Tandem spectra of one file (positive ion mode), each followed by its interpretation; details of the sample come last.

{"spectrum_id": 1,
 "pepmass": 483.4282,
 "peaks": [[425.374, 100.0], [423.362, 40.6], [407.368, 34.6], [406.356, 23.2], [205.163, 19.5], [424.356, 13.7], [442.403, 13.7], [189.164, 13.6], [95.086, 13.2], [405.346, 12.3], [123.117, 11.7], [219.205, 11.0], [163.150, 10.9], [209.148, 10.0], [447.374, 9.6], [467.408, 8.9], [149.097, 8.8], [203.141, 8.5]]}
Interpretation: Best ion formula, uncertain: C32H55N2O+. This scan alone may not settle the call. (p = 0.73). Elutes at 1034 s.

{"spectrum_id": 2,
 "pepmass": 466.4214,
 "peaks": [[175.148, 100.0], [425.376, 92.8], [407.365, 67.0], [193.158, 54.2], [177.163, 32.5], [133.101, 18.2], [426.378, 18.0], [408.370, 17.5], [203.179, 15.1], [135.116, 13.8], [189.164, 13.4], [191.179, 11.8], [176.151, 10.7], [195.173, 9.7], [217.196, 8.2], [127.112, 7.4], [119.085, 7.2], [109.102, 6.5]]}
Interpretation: Best ion formula, uncertain: C27H57NNaO3+. Another ion of the same compound would help confirm this. (p = 0.86). Elutes at 1036 s.

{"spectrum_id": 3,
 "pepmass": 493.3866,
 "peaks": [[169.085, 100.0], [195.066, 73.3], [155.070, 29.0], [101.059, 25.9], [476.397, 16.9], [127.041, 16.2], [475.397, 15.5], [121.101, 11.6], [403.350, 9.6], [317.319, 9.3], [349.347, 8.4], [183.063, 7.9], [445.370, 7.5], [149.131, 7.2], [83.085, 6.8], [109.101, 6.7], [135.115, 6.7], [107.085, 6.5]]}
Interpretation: Fragment formulas: 195.066 C10H11O4+, 169.085 C9H13O3+, 155.070 C8H11O3+. Best ion formula, uncertain: C30H53O5+. (p = 0.52). Elutes at 1042 s.

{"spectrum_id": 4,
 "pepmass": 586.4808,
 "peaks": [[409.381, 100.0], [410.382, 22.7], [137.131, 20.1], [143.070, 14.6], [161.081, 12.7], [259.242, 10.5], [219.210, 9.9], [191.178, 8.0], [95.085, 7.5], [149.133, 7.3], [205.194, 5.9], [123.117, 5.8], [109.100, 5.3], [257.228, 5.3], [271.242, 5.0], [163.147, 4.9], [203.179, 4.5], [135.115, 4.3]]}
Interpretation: Peaks explained: 409.381 C30H49+, 161.081 C7H13O4+, 143.070 C7H11O3+, 137.131 C10H17+. Tentatively C=C(C)C1CCC2(C)CCC3(C)C(CCC4C5(C)CCC(OC(=O)CC(C)(C)CC(=O)O)C(C)(C)C5CCC43C)C12 or a related isomer (C37H60O4, [M+NH4]+). Likely class: Prenol lipids. (p = 0.51). Elutes at 1043 s.
Chance of each structure for C37H60O4 [M+NH4]+: C=C(C)C1CCC2(C)CCC3(C)C(CCC4C5(C)CCC(OC(=O)CC(C)(C)CC(=O)O)C(C)(C)C5CCC43C)C12 0.27; something else 0.73

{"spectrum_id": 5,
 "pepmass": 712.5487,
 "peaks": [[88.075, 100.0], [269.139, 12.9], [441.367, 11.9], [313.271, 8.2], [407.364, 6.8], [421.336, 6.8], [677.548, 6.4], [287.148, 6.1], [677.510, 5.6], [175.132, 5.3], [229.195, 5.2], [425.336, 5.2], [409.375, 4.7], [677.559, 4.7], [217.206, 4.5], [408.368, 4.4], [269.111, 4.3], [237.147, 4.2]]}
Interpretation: Best ion formula, uncertain: C44H74NO6+. This scan alone may not settle the call. (p = 0.74). Elutes at 1049 s.

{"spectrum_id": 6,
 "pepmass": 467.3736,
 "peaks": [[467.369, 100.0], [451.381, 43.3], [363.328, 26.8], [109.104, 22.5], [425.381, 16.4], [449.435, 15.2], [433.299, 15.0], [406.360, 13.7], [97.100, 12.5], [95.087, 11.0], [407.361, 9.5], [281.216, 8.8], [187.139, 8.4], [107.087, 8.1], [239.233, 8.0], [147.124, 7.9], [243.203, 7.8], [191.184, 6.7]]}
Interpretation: The ion is C28H51O5+. Possibly formed in the source. Elutes at 1049 s.

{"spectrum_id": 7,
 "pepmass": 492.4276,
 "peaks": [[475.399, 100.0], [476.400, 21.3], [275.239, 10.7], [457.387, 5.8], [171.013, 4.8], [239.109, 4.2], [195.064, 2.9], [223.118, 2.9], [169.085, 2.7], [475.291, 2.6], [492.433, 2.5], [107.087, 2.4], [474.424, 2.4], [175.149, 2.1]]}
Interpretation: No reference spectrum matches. No formula scored well. Losses from the precursor: NH3 to 475.399. Elutes at 1051 s.

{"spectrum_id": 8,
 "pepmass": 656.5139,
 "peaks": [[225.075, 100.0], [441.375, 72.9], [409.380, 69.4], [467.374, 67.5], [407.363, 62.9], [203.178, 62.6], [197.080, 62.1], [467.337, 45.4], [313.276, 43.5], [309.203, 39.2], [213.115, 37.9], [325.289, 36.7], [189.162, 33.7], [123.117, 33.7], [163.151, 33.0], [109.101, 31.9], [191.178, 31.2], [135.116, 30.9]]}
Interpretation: Best ion formula, uncertain: C37H70NO8+. This scan alone may not settle the call. (p = 0.88). Elutes at 1052 s.

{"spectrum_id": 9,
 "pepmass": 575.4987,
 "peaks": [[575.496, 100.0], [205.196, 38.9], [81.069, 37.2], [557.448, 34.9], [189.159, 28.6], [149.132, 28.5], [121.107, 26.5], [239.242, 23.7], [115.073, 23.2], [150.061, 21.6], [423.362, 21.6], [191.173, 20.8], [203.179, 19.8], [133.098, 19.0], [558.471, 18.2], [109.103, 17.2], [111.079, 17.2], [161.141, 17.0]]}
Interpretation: Best ion formula, uncertain: C37H67O4+. This scan alone may not settle the call. Much of the strong signal is not assigned to this ion. Elutes at 1052 s.

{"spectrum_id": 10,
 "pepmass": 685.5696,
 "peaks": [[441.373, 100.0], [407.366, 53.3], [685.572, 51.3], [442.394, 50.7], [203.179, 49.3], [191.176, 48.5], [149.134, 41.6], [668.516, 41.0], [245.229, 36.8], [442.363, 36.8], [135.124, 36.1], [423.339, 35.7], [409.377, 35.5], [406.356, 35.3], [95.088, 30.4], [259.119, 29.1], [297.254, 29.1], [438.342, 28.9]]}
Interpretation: Best ion formula, uncertain: C39H77N2O7+. Another ion of the same compound would help confirm this. (p = 0.73). Elutes at 1054 s.

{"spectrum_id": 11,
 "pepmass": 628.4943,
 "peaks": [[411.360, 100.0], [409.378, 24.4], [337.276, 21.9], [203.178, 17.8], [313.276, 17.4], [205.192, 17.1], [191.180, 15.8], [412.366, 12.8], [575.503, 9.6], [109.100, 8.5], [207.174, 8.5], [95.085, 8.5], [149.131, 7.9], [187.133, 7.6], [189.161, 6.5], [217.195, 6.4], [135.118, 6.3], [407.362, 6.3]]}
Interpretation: Peaks explained: 411.360 C29H47O+, 409.378 C30H49+. Best ion formula, uncertain: C39H66NO5+. (p = 0.57). Elutes at 1054 s.

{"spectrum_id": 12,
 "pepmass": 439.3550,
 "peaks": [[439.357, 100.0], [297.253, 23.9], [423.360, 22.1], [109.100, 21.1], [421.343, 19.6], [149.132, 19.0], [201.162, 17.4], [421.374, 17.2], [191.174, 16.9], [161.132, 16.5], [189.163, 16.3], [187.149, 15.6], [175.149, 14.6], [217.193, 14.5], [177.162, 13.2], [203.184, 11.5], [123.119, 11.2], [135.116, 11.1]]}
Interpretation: Main product ions: 421.343 C30H45O+, 217.193 C16H25+, 201.162 C15H21+, 187.149 C14H19+, 175.149 C13H19+, 109.100 C8H13+. The ion is C30H47O2+. (p = 0.97). Elutes at 1056 s.

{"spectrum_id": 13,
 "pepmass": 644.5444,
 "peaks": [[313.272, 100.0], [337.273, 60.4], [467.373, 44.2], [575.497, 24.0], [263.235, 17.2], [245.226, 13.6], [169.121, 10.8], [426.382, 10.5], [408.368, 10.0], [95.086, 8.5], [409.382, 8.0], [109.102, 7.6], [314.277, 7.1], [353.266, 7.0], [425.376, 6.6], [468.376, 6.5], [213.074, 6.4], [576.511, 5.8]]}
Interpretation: Fragment formulas: 337.273 C21H37O3+, 313.272 C19H37O3+, 263.235 C18H31O+, 245.226 C18H29+. Best ion formula, uncertain: C37H74NO7+. Elutes at 1057 s.

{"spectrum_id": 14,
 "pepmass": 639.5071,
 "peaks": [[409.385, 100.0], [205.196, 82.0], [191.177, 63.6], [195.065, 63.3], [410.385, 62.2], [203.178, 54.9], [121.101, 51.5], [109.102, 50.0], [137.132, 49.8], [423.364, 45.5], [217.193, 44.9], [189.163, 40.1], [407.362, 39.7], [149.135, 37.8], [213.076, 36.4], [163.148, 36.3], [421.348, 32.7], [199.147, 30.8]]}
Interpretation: Best ion formula, uncertain: C40H67N2O4+. Another ion of the same compound would help confirm this. (p = 0.53). Elutes at 1059 s.

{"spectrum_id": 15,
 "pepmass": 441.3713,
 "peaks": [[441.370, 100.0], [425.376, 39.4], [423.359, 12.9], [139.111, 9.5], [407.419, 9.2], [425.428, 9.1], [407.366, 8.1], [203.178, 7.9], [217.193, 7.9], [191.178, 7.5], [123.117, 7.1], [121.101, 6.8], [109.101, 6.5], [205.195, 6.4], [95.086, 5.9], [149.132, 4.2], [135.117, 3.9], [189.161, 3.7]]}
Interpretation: Main product ions: 423.359 C30H47O+, 217.193 C16H25+, 139.111 C9H15O+. The ion is C30H49O2+. Likely class: Prenol lipids. (p = 1.00). Elutes at 1061 s.

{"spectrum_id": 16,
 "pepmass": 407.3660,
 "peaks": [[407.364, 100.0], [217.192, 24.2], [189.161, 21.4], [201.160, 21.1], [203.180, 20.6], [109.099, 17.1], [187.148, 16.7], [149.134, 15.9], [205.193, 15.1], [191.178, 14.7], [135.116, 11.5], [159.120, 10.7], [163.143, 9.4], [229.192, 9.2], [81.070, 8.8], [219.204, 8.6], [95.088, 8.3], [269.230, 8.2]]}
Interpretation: Fragments: 217.192 C16H25+, 205.193 C15H25+, 187.148 C14H19+, 109.099 C8H13+, 81.070 C6H9+. C30H47+; most likely C30H50O2 as [M+H-2H2O]+. No structure assigned. (p = 0.75). Elutes at 1063 s.

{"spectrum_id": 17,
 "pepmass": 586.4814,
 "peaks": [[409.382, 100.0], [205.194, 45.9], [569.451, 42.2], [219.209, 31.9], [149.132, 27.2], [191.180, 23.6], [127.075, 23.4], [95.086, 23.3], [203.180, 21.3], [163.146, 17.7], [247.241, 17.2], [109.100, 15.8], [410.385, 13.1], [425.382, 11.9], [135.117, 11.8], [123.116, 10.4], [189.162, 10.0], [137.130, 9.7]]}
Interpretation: Main product ions: 569.451 C37H61O4+, 409.382 C30H49+, 205.194 C15H25+. Tentatively C=C(C)C1CCC2(C)CCC3(C)C(CCC4C5(C)CCC(OC(=O)CC(C)(C)CC(=O)O)C(C)(C)C5CCC43C)C12 or a related isomer (C37H60O4, [M+NH4]+). Likely class: Prenol lipids. (p = 0.50). Elutes at 1065 s.
Chance of each structure for C37H60O4 [M+NH4]+: C=C(C)C1CCC2(C)CCC3(C)C(CCC4C5(C)CCC(OC(=O)CC(C)(C)CC(=O)O)C(C)(C)C5CCC43C)C12 0.26; something else 0.74

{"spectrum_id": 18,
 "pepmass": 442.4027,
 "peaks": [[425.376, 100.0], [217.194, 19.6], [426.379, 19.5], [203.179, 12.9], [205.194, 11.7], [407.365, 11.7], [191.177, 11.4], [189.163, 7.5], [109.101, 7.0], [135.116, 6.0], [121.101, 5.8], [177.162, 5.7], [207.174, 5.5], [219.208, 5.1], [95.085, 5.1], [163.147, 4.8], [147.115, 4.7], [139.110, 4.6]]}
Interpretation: C30H52NO+; most likely C30H48O as [M+NH4]+. No structure assigned. This scan alone may not settle the call. (p = 0.88). Elutes at 1065 s.

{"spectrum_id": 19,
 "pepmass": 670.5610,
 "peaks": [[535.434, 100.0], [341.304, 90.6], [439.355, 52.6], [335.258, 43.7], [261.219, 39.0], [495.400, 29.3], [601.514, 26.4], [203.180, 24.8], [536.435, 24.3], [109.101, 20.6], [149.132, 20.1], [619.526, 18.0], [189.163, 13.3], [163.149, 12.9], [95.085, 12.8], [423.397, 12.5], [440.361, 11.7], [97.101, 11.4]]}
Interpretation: Fragments: 341.304 C21H41O3+, 335.258 C21H35O3+, 261.219 C18H29O+. The ion is C39H76NO7+. (p = 0.97). Elutes at 1066 s.

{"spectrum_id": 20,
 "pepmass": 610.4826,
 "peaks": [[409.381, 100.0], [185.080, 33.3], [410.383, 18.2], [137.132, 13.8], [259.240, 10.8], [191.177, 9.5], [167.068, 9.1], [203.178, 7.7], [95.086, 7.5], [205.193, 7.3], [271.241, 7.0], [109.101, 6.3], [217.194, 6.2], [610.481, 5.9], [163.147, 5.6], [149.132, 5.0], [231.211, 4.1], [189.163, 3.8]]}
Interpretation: Assigned ions: 409.381 C30H49+, 185.080 C9H13O4+, 137.132 C10H17+. C39H64NO4+; most likely C39H60O4 as [M+NH4]+. No structure assigned. (p = 0.82). Elutes at 1066 s.

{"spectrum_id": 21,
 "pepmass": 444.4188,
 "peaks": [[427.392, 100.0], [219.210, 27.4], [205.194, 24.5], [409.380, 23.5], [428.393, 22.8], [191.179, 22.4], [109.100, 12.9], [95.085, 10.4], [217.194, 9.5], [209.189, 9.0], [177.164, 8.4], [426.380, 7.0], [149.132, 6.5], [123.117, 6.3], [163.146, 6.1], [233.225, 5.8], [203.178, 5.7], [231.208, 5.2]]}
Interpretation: The ion is C30H54NO+. This scan alone may not settle the call. (p = 0.98). Elutes at 1067 s.
Chance of each structure for C30H50O [M+NH4]+: beta-amyrin, CC1(C)CCC2(C)CCC3(C)C(=CCC4C5(C)CCC(O)C(C)(C)C5CCC43C)C2C1 0.20; CC(C)C1=C2CCC3(C)C(CCC4C5(C)CCC(O)C(C)(C)C5CCC43C)C2(C)CC1 0.04; something else 0.76

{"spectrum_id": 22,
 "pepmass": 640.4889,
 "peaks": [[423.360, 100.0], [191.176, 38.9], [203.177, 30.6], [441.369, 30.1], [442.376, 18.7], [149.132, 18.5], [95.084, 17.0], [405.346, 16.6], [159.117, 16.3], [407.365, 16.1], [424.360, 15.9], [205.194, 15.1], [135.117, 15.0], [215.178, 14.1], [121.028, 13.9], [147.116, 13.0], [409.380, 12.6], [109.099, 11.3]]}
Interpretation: Fragment formulas: 441.369 C30H49O2+, 423.360 C30H47O+, 95.084 C7H11+. C40H66NO5+; most likely C40H62O5 as [M+NH4]+. No structure assigned. Likely class: Prenol lipids. (p = 0.83). Elutes at 1075 s.

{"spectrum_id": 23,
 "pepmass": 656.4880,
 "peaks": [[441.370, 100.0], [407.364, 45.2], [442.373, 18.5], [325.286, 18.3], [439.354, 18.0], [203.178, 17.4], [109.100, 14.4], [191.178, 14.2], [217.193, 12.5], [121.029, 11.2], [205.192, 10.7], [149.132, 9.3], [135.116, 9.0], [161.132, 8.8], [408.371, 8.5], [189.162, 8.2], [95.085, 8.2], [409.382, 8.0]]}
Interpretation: Assigned ions: 441.370 C30H49O2+, 439.354 C30H47O2+, 407.364 C30H47+, 325.286 C24H37+. Best ion formula, uncertain: C40H66NO6+. (p = 0.75). Elutes at 1076 s.

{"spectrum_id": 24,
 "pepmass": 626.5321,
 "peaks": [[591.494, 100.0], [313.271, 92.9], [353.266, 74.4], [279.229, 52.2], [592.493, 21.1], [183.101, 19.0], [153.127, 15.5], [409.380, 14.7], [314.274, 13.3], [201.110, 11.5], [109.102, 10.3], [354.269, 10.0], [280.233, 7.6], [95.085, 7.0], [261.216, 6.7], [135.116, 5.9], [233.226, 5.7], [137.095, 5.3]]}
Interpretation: The ion is C37H72NO6+. Likely class: Glycerolipids. This scan alone may not settle the call. (p = 0.94). Elutes at 1079 s.

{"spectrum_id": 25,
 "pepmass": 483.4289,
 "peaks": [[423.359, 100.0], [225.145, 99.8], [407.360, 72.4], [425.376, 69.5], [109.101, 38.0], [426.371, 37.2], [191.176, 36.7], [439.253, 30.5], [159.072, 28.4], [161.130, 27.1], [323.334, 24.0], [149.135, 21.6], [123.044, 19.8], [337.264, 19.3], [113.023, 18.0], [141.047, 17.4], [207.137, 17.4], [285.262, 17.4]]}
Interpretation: Best ion formula, uncertain: C32H55N2O+. This scan alone may not settle the call. Much of the strong signal is not assigned to this ion. Elutes at 1081 s.

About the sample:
Source given for the study: eudicotyledons
Mass spectrometer: Maxis II q-TOF
Preparation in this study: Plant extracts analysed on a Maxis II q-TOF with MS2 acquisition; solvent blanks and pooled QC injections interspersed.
Data set: Various plant parts
